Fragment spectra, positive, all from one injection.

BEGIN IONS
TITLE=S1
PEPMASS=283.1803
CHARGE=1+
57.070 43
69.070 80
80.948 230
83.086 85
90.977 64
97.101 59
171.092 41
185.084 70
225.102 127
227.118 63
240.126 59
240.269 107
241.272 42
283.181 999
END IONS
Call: Neutral losses: C4H8 to 227.118. By mass alone: 171.092 C11H11N2+, 97.101 C7H13+, 83.086 C6H11+, 69.070 C5H9+, 57.070 C4H9+. Retention 492 s.

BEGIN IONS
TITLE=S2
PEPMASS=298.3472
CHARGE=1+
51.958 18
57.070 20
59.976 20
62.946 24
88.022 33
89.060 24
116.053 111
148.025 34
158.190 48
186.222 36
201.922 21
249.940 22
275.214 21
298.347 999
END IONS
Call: The ion is C20H44N+. Retention 321 s.

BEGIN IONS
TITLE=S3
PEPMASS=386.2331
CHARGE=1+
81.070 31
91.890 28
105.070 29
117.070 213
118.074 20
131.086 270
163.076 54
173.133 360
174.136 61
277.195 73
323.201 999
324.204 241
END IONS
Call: Tentatively CC(C(=O)O)c1ccc(CCCCCc2ccc(C(C)C(=O)O)cc2)cc1 (C23H28O4, [M+NH4]+). Retention 303 s.
Peak formulas, by exact mass: m/z 117.070 C9H9+ | m/z 131.086 C10H11+ | m/z 163.076 C10H11O2+ | m/z 173.133 C13H17+ | m/z 323.201 C22H27O2+
Candidates for C23H28O4 [M+NH4]+, with the chance of each: CC(C(=O)O)c1ccc(CCCCCc2ccc(C(C)C(=O)O)cc2)cc1 0.53 | 2-[4-[7-[4-(carboxymethyl)phenyl]heptyl]phenyl]acetic acid, O=C(O)Cc1ccc(CCCCCCCc2ccc(CC(=O)O)cc2)cc1 0.09 | CC(C(=O)O)c1ccc(CC(C)(C)Cc2ccc(C(C)C(=O)O)cc2)cc1 0.05 | none of these 0.33

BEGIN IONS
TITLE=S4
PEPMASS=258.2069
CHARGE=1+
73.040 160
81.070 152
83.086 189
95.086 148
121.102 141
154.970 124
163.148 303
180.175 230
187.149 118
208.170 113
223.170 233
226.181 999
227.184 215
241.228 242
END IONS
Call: C14H28NO3+; most likely C14H27NO3 as [M+H]+. No structure assigned. Retention 267 s.
Peak formulas, by exact mass: m/z 81.070 C6H9+ | m/z 83.086 C6H11+ | m/z 95.086 C7H11+ | m/z 121.102 C9H13+ | m/z 163.148 C12H19+ | m/z 180.175 C12H22N+ | m/z 187.149 C14H19+ | m/z 208.170 C13H22NO+ | m/z 223.170 C14H23O2+ | m/z 226.181 C13H24NO2+

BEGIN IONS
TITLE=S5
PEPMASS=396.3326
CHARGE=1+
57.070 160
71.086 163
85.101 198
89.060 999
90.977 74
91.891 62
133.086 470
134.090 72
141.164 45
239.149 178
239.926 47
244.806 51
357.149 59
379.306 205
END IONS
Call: Tentatively 2-[2-[2-[2-(2-decoxyethoxy)ethoxy]ethoxy]ethoxy]ethanol, CCCCCCCCCCOCCOCCOCCOCCOCCO or a related isomer (C20H42O6, [M+NH4]+). Retention 322 s.
Peak formulas, by exact mass: m/z 57.070 C4H9+ | m/z 71.086 C5H11+ | m/z 85.101 C6H13+ | m/z 89.060 C4H9O2+ | m/z 133.086 C6H13O3+ | m/z 141.164 C10H21+ | m/z 239.149 C10H23O6+ | m/z 379.306 C20H43O6+
Candidates for C20H42O6 [M+NH4]+, with the chance of each: 2-[2-[2-[2-(2-decoxyethoxy)ethoxy]ethoxy]ethoxy]ethanol, CCCCCCCCCCOCCOCCOCCOCCOCCO 0.51 | CCCCC(C)CCCCOCCOCCOCCOCCOCCO 0.06 | CCCCCCC(C)CCOCCOCCOCCOCCOCCO 0.05 | CC(C)CCCCCCCOCCOCCOCCOCCOCCO 0.04 | CCCCCC(C)CCCOCCOCCOCCOCCOCCO 0.04 | none of these 0.30

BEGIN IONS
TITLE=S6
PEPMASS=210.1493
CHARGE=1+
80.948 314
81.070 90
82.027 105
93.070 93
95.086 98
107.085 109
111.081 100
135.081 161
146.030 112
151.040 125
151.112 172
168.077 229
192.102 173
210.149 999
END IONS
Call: Best ion formula, uncertain: C12H20NO2+. Retention 205 s.

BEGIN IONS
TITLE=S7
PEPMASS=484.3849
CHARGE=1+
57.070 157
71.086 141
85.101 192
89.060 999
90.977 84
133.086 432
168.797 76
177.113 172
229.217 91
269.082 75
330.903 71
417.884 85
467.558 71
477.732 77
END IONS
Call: Tentatively CCCCCCCCCCOCCOCCOCCOCCOCCOCCOCCO or a related isomer (C24H50O8, [M+NH4]+). Retention 321 s.
Peak formulas, by exact mass: m/z 57.070 C4H9+ | m/z 71.086 C5H11+ | m/z 85.101 C6H13+ | m/z 89.060 C4H9O2+ | m/z 133.086 C6H13O3+ | m/z 177.113 C8H17O4+ | m/z 229.217 C14H29O2+
Candidates for C24H50O8 [M+NH4]+, with the chance of each: CCCCCCCCCCOCCOCCOCCOCCOCCOCCOCCO 0.66 | none of these 0.34

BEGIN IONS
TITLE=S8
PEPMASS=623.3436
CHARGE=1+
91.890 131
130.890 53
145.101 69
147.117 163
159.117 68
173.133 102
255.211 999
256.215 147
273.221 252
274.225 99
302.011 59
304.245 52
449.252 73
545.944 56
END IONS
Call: C33H51O11+; most likely C33H50O11 as [M+H]+. No structure assigned. A better scan would help confirm this. Retention 278 s.
Peak formulas, by exact mass: m/z 145.101 C11H13+ | m/z 147.117 C11H15+ | m/z 159.117 C12H15+ | m/z 173.133 C13H17+ | m/z 255.211 C19H27+ | m/z 273.221 C19H29O+
Candidates for C33H50O11 [M+H]+, with the chance of each: CC1C2C(CC3C4CCC5CC(OC6OC(C(=O)O)C(O)C(O)C6O)CCC5(C)C4CCC32C)OC12CCC(C(=O)O)CO2 (in silico) 0.11 | none of these 0.89

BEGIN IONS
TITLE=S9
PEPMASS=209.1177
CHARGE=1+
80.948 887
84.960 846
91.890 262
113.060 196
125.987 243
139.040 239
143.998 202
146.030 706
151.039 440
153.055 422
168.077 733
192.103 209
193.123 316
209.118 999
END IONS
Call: The ion is C12H17O3+. A better scan would help confirm this. Retention 272 s.

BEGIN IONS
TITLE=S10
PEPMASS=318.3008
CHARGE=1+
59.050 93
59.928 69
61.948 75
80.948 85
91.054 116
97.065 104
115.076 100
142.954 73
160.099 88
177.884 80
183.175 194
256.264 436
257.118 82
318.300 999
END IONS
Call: C18H40NO3+; most likely C18H39NO3 as [M+H]+. No structure assigned. Retention 257 s.

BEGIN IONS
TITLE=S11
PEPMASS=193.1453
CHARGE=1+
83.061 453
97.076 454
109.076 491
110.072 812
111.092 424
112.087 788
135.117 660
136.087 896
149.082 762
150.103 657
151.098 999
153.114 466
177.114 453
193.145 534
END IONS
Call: Best ion formula, uncertain: C10H17N4+. This spectrum alone may not be enough to confirm it. Retention 485 s.
Peak formulas, by exact mass: m/z 83.061 C4H7N2+ | m/z 97.076 C5H9N2+ | m/z 109.076 C6H9N2+ | m/z 110.072 C5H8N3+ | m/z 111.092 C6H11N2+ | m/z 112.087 C5H10N3+ | m/z 136.087 C7H10N3+ | m/z 149.082 C7H9N4+ | m/z 150.103 C8H12N3+ | m/z 151.098 C7H11N4+ | m/z 153.114 C7H13N4+ | m/z 193.145 C10H17N4+ (precursor)

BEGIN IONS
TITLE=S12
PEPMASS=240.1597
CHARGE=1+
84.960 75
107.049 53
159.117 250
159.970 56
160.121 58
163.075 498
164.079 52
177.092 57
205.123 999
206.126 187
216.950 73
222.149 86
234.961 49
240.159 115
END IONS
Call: [M+NH4]+ of C13H18O3, probably 2-Hydroxyibuprofen, CC(C(=O)O)c1ccc(CC(C)(C)O)cc1. Retention 202 s.
Peak formulas, by exact mass: m/z 107.049 C7H7O+ | m/z 159.117 C12H15+ | m/z 163.075 C10H11O2+ (piece *Cc1ccc(C(C)C(=O)O)cc1) | m/z 177.092 C11H13O2+ | m/z 205.123 C13H17O2+ | m/z 222.149 C13H20NO2+ | m/z 240.159 C13H22NO3+ (precursor)
Candidates for C13H18O3 [M+NH4]+, with the chance of each: 2-Hydroxyibuprofen, CC(C(=O)O)c1ccc(CC(C)(C)O)cc1 0.80 | none of these 0.20
